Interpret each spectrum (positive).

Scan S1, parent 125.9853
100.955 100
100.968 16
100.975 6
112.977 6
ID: Reads as inorganic or metal-containing ion. A better scan would help confirm this. (p = 0.73). It comes off at 74 s.

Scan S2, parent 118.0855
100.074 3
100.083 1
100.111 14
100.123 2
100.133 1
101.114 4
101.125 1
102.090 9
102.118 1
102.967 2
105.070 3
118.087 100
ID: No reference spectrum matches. Formula: undetermined. Mass differences fit H2O to 100.074. It comes off at 340 s.

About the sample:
Study organism: Environmental
Acquired on: Agilent 6545 LC/Q-TOF
Sample: material: ex vivo human gut microbiome community; treatment: spironolactone
Data set: Drug metabolism by the human gut microbiome
MassIVE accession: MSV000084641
